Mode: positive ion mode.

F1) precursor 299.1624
strong (>30%): 199.073 [C6H16O5P+] 101.096 [C6H13O+] 83.086 [C6H11+] 299.160 [C12H28O6P+ (precursor)]
medium (5-30%): 98.984 [H4O4P+] 143.011 [C2H8O5P+] 263.163 216.196 163.148 [C12H19+] 81.070 [C6H9+] 121.101 [C9H13+]
weak (<5%): 125.000 [C2H6O4P+] 123.081 [C8H11O+] 107.086 [C8H11+] 109.101 [C8H13+] 119.086 [C9H11+] 221.117 95.086 80.948 235.169 179.107 181.159 106.086 281.173 153.091 217.159 133.065 137.096
Which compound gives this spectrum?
Tentatively Bis(2-butoxyethyl) hydrogen phosphate, CCCCOCCOP(=O)(O)OCCOCCCC (C12H27O6P, [M+H]+). Likely class: Organic phosphoric acids and derivatives. Confidence 0.58. Observed at 6.5 min.
Possible structures for C12H27O6P [M+H]+ (probability): Bis(2-butoxyethyl) hydrogen phosphate, CCCCOCCOP(=O)(O)OCCOCCCC: 58%; something else: 42%

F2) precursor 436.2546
strong (>30%): 89.060 [C4H9O2+] 133.086 87.044 [C4H7O2+] 187.097 [C9H15O4+] 99.044 [C5H7O2+]
medium (5-30%): 149.024 [C8H5O3+] 373.186 [C18H29O8+ (C2H9NO lost)] 177.112 [C8H17O4+] 117.055 [C5H9O3+] 245.138 [C12H21O5+] 436.258 [C20H38NO9+ (precursor)] 99.081 [C6H11O+] 111.044 [C6H7O2+] 131.071 [C6H11O3+] 103.075 [C5H11O2+] 109.102 [C8H13+] 81.070 [C6H9+] 238.178 181.123 [C11H17O2+] 261.233 225.113 [C12H17O4+] 366.756 91.891 405.824 191.092 [C8H15O5+] 76.020 197.221
Identity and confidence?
Tentative composition C20H38NO9+. Confidence 0.54. Observed at 6.6 min.

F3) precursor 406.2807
strong (>30%): 239.149 [C10H23O6+] 89.060 [C4H9O2+] 133.086
medium (5-30%): 151.112 [C10H15O+] 87.044 [C4H7O2+] 177.113 [C8H17O4+] 151.097 [C6H15O4+]
weak (<5%): 195.122 [C8H19O5+] 107.085 [C8H11+] 109.101 [C8H13+] 93.070 131.071 195.138 99.044 212.164 121.100
What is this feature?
Ion C20H40NO7+, likely [M+NH4]+ of C20H36O7; structure open. Confidence 0.79. Observed at 6.6 min.

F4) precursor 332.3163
strong (>30%): 332.317 [C19H42NO3+ (precursor)] 106.086 [C4H12NO2+] 88.076 [C4H10NO+] 314.270
medium (5-30%): 97.101 [C7H13+] 121.101 [C9H13+] 95.086 [C7H11+]
weak (<5%): 314.305 177.164 135.117 81.070 97.065 111.117 107.085 93.070 102.091 125.096
What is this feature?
Tentative composition C19H42NO3+. Confidence 0.85. Observed at 6.7 min.

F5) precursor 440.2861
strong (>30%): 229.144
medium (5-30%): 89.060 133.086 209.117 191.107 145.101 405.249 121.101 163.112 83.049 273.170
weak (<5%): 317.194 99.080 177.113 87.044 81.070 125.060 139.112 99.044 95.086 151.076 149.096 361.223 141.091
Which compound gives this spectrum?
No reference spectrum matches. Tentative formulas, best first: C20H42NO9+ 0.64. If right, neutral C20H38O9, [M+NH4]+. If C20H42NO9+: assigned ions: 405.249 C20H37O8+, 229.144 C12H21O4+, 209.117 C12H17O3+, 191.107 C12H15O2+, 163.112 C11H15O+, 145.101 C11H13+, 121.101 C9H13+, 89.060 C4H9O2+, 83.049 C5H7O+. Mass differences fit H2O + NH3 to 405.249. Observed at 6.8 min.

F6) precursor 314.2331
strong (>30%): 195.102 251.165 [C15H23O3+ (C2H9NO lost)] 83.049 [C5H7O+] 211.133 [C12H19O3+] 233.154 [C15H21O2+ (C2H11NO2 lost)] 155.070 [C8H11O3+]
medium (5-30%): 269.175 [C15H25O4+ (C2H7N lost)] 177.091 137.060 [C8H9O2+] 149.096 [C10H13O+] 193.122 167.107 [C10H15O2+] 205.159 [C14H21O+] 109.065 [C7H9O+] 107.086 [C8H11+] 135.081 [C9H11O+] 165.128 [C11H17O+] 279.159 121.102 [C9H13+] 215.143 [C15H19O+ (C2H13NO3 lost)]
weak (<5%): 163.075 [C10H11O2+] 111.044 [C6H7O2+] 187.148 [C14H19+] 81.070 [C6H9+] 297.170 279.125 219.103 278.220
Identity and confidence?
Ion C17H32NO4+, likely [M+NH4]+ of C17H28O4; structure open. Confidence 0.80. Observed at 6.9 min.

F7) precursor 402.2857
strong (>30%): 307.190 [C18H27O4+ (C3H13NO2 lost)] 325.201 [C18H29O5+ (C3H11NO lost)] 289.180 [C18H25O3+] 349.238 [C21H33O4+ (2 H2O + NH3 lost)]
medium (5-30%): 83.086 [C6H11+] 402.288 [C21H40NO6+ (precursor)] 271.169 [C18H23O2+] 263.164 221.154 [C14H21O2+] 261.185 233.117 267.159 205.123 [C13H17O2+] 251.128 123.117 [C9H15+] 107.086 [C8H11+] 245.154 331.228 [C21H31O3+ (H9NO3 lost)] 149.096 [C10H13O+] 95.086 [C7H11+] 367.249 [C21H35O5+ (H2O + NH3 lost)] 165.092 [C10H13O2+] 243.174 281.175 187.111 [C13H15O+] 313.216 [C21H29O2+ (H11NO4 lost)] 357.228 [C19H33O6+ (C2H7N lost)] 109.101 [C8H13+]
Annotation?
Tentative composition C21H40NO6+. Confidence 0.57. Observed at 6.9 min.

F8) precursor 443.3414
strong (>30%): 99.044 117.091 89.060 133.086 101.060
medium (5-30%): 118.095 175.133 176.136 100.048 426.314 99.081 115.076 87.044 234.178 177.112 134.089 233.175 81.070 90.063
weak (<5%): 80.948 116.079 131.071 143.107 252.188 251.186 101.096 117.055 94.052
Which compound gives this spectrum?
Tentative composition C21H48NO8+. The selected precursor is its M+1 isotope peak. Confidence 0.68. Observed at 6.9 min.

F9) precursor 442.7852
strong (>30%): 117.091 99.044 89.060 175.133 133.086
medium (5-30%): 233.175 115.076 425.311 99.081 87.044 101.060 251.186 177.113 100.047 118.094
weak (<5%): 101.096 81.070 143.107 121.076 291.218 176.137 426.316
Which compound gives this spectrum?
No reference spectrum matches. Formula: undetermined. Fragments with one fitting formula: 117.091 C6H13O2+, 115.076 C6H11O2+, 101.060 C5H9O2+, 99.081 C6H11O+, 99.044 C5H7O2+, 89.060 C4H9O2+, 87.044 C4H7O2+. Observed at 6.9 min.

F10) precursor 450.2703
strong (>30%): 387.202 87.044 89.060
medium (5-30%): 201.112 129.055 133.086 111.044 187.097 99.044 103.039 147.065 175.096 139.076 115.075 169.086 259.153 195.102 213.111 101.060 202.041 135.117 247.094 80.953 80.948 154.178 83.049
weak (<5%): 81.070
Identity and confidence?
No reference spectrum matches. Tentative formulas, best first: C21H40NO9+ 0.77. If right, neutral C21H36O9, [M+NH4]+. If C21H40NO9+: fragments: 387.202 C19H31O8+, 201.112 C10H17O4+, 195.102 C11H15O3+, 187.097 C9H15O4+, 175.096 C8H15O4+, 169.086 C9H13O3+, 147.065 C6H11O4+, 139.076 C8H11O2+, 135.117 C10H15+, 129.055 C6H9O3+, 115.075 C6H11O2+, 111.044 C6H7O2+, 103.039 C4H7O3+, 101.060 C5H9O2+, 99.044 C5H7O2+, 89.060 C4H9O2+, 87.044 C4H7O2+, 83.049 C5H7O+, 81.070 C6H9+. Observed at 7.0 min.

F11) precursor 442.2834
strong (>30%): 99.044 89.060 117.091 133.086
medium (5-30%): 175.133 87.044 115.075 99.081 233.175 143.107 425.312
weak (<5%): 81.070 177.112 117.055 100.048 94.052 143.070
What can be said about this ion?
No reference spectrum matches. Tentative formulas, best first: C20H44NO7S+ 0.18. Fragments with one fitting formula: 143.107 C8H15O2+, 117.091 C6H13O2+, 115.075 C6H11O2+, 99.081 C6H11O+, 99.044 C5H7O2+, 89.060 C4H9O2+, 87.044 C4H7O2+. Observed at 7.0 min.

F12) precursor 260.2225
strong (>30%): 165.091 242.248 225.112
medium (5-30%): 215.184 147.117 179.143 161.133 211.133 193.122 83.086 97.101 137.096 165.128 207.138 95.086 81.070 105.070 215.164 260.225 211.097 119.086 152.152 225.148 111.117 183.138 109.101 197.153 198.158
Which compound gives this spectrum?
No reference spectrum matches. Formula: undetermined. Fragments with one fitting formula: 111.117 C8H15+, 97.101 C7H13+, 83.086 C6H11+. Observed at 7.0 min.

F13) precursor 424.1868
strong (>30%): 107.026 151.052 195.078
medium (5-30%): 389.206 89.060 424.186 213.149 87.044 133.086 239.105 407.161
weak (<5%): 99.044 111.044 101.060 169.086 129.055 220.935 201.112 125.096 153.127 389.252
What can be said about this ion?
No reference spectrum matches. Tentative formulas, best first: C16H36KNO7P+ 0.58. If right, neutral C16H36NO7P, [M+K]+. If C16H36KNO7P+: fragments: 407.161 C16H33KO7P+, 213.149 C12H21O3+, 111.044 C6H7O2+, 99.044 C5H7O2+, 89.060 C4H9O2+, 87.044 C4H7O2+. Observed at 7.1 min.

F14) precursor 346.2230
strong (>30%): 135.081 [C9H11O+] 89.060 [C4H9O2+] 179.107 [C11H15O2+] 133.086
medium (5-30%): 329.197 [C17H29O6+ (NH3 lost)] 107.086 [C8H11+] 223.133 230.212 [C13H28NO2+] 210.185 [C13H24NO+] 161.096 [C11H13O+] 194.984 298.238
weak (<5%): 133.065 [C9H9O+] 177.112 [C8H17O4+] 177.164 95.086 91.054 87.044 195.174 212.201 281.211 228.196 109.065 329.232 117.070 175.149 241.143
Best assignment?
[M+NH4]+ of C17H28O6; a weak lead is Cc1ccc(OCCOCCOCCOCCOCCO)cc1 or something close to it. Confidence 0.51. Observed at 7.1 min.
Possible structures for C17H28O6 [M+NH4]+ (probability): Cc1ccc(OCCOCCOCCOCCOCCO)cc1: 33%; Cc1cccc(OCCOCCOCCOCCOCCO)c1 (in silico): 4%; Cc1ccccc1OCCOCCOCCOCCOCCO (in silico): 3%; something else: 60%

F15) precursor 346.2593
strong (>30%): 135.081 [C9H11O+] 89.060 179.107 [C11H15O2+] 329.197 133.086 230.212 [C13H28NO2+]
medium (5-30%): 210.186 [C13H24NO+] 298.238 [C17H32NO3+ (CH4O2 lost)] 107.086 [C8H11+] 177.164 [C13H21+] 223.133 195.175 [C13H23O+] 194.984 212.201 [C13H26NO+] 281.211 [C17H29O3+ (CH7NO2 lost)] 228.196 [C13H26NO2+] 161.096 [C11H13O+] 95.086 [C7H11+] 346.259 [C18H36NO5+ (precursor)] 329.233 [C18H33O5+ (NH3 lost)] 175.148 [C13H19+]
weak (<5%): 87.044 [C4H7O2+] 177.113 213.185 [C13H25O2+] 193.159 133.065 109.101 81.070
Annotation?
Tentative composition C18H36NO5+. Confidence 0.84. Observed at 7.1 min.

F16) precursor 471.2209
strong (>30%): 471.223 [C21H36NaO10+ (precursor)] 99.044 [C5H7O2+]
medium (5-30%): 227.090 [C9H16NaO5+] 89.060 [C4H9O2+] 244.191 267.121 [C12H20NaO5+] 133.086 245.138 [C12H21O5+] 107.026 111.044 [C6H7O2+] 153.049 151.053 109.023 87.044 [C4H7O2+] 80.948 91.893 281.103 117.055 [C5H9O3+] 103.039 [C4H7O3+] 154.052
weak (<5%): 94.871 136.981 77.108 75.080 [C4H11O+] 100.951
Annotation?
Ion C21H36NaO10+, likely [M+Na]+ of C21H36O10; structure open. This scan alone may not settle the call. Confidence 0.88. Observed at 7.1 min.

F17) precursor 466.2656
strong (>30%): 245.139 [C12H21O5+] 101.060 [C5H9O2+] 89.060 [C4H9O2+] 431.229 [C21H35O9+ (H2O + NH3 lost)] 187.097 [C9H15O4+] 155.070 [C8H11O3+] 111.044 [C6H7O2+] 87.044 [C4H7O2+]
medium (5-30%): 133.086 129.055 [C6H9O3+] 169.086 [C9H13O3+] 259.118 [C12H19O6+] 99.044 [C5H7O2+] 373.185 227.127 173.081 [C8H13O4+] 191.092 [C8H15O5+] 90.063 277.128 [C12H21O7+] 99.081 [C6H11O+] 83.050 [C5H7O+] 134.089 147.065 [C6H11O4+] 283.176 [C12H27O7+] 388.661 239.148 80.948 192.042
Which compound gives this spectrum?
Ion C21H40NO10+, likely [M+NH4]+ of C21H36O10; structure open. Confidence 0.89. Observed at 7.1 min.

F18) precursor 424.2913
strong (>30%): 87.044 [C4H7O2+]
medium (5-30%): 175.097 [C8H15O4+] 424.291 [C20H42NO8+ (precursor)] 89.060 [C4H9O2+] 109.101 [C8H13+] 280.176 [C12H26NO6+] 263.148 [C12H23O6+] 99.044 [C5H7O2+] 157.086 [C8H13O3+]
weak (<5%): 131.070 [C6H11O3+] 133.086 220.935 95.049 125.096
Which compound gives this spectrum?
Tentative composition C20H42NO8+. Confidence 0.68. Observed at 7.1 min.

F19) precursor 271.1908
strong (>30%): 179.107 133.101 153.091 [C9H13O2+] 107.086 [C8H11+] 109.101 [C8H13+] 235.170 [C15H23O2+ (2 H2O lost)] 197.117 [C11H17O3+ (C4H10O lost)] 189.164 [C14H21+ (CH6O4 lost)] 198.149 184.133
medium (5-30%): 121.065 [C8H9O+] 93.070 [C7H9+] 83.086 [C6H11+] 151.112 [C10H15O+] 161.096 156.139 170.154 119.086 [C9H11+] 209.154 [C13H21O2+ (C2H6O2 lost)] 139.075 [C8H11O2+] 95.086 [C7H11+] 125.096 [C8H13O+] 121.101 [C9H13+] 163.148 [C12H19+] 141.055 [C7H9O3+] 147.117 [C11H15+] 105.070 [C8H9+] 217.159 [C15H21O+ (3 H2O lost)]
Best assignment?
Ion C15H27O4+, likely [M+H]+ of C15H26O4; structure open. Confidence 0.96. Observed at 7.1 min.

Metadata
Source given for the study: Ocean Environmental Samples
Mass spectrometer: Q Exactive
This injection: method: Q Exactive
Study: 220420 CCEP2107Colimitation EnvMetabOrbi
